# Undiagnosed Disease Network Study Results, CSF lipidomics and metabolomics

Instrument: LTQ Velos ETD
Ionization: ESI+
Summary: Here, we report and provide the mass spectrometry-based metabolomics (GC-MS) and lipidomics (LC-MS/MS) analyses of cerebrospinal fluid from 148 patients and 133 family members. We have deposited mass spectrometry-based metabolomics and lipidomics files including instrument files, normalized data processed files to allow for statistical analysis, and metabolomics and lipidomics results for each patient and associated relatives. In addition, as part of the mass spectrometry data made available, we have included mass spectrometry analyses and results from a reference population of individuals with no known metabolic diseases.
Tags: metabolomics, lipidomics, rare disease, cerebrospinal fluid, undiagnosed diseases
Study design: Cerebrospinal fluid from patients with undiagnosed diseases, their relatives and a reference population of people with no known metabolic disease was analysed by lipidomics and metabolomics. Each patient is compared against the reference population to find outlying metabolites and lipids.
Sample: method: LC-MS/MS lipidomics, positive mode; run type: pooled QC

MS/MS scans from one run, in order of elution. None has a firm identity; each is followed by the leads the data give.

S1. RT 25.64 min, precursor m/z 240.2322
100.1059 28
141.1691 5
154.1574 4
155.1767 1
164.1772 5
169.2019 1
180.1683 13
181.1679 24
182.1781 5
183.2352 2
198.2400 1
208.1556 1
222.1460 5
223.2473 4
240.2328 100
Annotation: Best ion formula, uncertain: C15H30NO+. A better scan would help confirm this.

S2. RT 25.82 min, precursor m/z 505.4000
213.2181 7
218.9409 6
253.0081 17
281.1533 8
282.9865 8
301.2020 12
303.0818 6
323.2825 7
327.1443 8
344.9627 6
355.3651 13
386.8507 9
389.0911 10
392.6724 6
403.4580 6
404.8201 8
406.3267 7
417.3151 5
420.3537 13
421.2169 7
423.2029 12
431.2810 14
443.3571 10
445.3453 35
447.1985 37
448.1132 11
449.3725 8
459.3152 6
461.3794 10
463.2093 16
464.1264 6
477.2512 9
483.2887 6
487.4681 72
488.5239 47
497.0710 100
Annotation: Best ion formula, uncertain: C30H53N2O4+. A better scan would help confirm this.

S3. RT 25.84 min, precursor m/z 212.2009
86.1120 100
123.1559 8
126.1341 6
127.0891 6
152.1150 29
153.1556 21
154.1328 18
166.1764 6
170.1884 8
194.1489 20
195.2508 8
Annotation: Best ion formula, uncertain: C13H26NO+.

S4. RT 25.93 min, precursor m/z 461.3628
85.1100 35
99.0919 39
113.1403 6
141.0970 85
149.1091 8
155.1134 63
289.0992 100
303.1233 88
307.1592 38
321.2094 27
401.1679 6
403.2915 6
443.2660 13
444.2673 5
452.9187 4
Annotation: The ion is C29H49O4+. A better scan would help confirm this. Much of the strong signal is not assigned to this ion.

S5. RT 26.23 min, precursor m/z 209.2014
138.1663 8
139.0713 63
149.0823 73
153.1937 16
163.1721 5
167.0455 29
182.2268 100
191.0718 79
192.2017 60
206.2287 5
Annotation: The ion is C13H25N2+. A better scan would help confirm this.

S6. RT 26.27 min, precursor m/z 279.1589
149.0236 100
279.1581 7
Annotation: Likely formula C16H22O4 ([M+H]+, ion C16H23O4+). Estimated probability 0.78.
Assigned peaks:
m/z 279.1581 precursor
m/z 149.0236 C8H5O3+
Chance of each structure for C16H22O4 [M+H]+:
Dibutyl phthalate, CCCCOC(=O)c1ccccc1C(=O)OCCCC: 30%
Octyl hydrogen phthalate, CCCCCCCCOC(=O)c1ccccc1C(=O)O: 6%
Diisobutyl phthalate, CC(C)COC(=O)c1ccccc1C(=O)OCC(C)C: 5%
not listed: 59%

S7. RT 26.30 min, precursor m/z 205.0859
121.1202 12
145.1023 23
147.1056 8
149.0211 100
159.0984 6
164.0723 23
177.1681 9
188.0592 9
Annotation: Best ion formula, uncertain: C12H13O3+. A better scan would help confirm this. Much of the strong signal is not assigned to this ion.

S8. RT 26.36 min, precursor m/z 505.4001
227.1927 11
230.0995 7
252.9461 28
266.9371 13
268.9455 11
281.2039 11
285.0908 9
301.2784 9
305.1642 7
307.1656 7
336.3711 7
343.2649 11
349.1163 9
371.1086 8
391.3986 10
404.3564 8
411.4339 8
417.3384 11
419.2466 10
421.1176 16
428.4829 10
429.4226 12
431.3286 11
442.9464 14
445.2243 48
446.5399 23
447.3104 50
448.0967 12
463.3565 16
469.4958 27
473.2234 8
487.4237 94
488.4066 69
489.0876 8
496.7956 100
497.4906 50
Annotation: Best ion formula, uncertain: C30H53N2O4+. A better scan would help confirm this.

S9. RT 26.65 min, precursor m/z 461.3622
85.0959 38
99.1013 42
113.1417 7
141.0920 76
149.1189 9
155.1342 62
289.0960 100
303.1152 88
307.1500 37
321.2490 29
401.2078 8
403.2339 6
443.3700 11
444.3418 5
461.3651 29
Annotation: Best ion formula, uncertain: C29H49O4+. A better scan would help confirm this. Much of the strong signal is not assigned to this ion.

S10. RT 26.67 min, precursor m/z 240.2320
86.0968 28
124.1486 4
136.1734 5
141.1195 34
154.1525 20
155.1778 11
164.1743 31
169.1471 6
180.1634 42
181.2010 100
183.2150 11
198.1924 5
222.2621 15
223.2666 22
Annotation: Best ion formula, uncertain: C15H30NO+. A better scan would help confirm this.

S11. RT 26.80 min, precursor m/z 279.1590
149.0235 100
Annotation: Likely formula C16H22O4 ([M+H]+, ion C16H23O4+). Estimated probability 0.78.
Assigned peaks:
m/z 149.0235 C8H5O3+
Chance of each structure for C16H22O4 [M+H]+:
Dibutyl phthalate, CCCCOC(=O)c1ccccc1C(=O)OCCCC: 30%
Octyl hydrogen phthalate, CCCCCCCCOC(=O)c1ccccc1C(=O)O: 6%
Diisobutyl phthalate, CC(C)COC(=O)c1ccccc1C(=O)OCC(C)C: 6%
not listed: 58%

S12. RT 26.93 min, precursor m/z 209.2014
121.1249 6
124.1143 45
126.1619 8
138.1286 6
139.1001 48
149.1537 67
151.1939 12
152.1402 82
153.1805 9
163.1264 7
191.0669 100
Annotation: The ion is C13H25N2+. A better scan would help confirm this.

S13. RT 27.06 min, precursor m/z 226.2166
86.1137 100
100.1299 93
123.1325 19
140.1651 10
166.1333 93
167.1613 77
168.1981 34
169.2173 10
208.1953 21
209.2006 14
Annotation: Best ion formula, uncertain: C14H28NO+. A better scan would help confirm this. Much of the strong signal is not assigned to this ion.

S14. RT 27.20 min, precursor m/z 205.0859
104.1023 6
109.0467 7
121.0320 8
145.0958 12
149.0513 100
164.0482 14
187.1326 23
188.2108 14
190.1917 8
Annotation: Best ion formula, uncertain: C12H13O3+. A better scan would help confirm this. Much of the strong signal is not assigned to this ion.

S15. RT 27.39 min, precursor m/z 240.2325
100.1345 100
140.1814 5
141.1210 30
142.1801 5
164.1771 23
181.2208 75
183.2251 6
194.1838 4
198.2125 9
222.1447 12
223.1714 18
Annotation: Best ion formula, uncertain: C15H30NO+. A better scan would help confirm this.

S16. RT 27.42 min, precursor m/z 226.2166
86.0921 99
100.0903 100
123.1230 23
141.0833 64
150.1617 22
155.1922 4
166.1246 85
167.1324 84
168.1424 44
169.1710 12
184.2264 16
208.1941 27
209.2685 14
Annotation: Best ion formula, uncertain: C14H28NO+. A better scan would help confirm this. Much of the strong signal is not assigned to this ion.
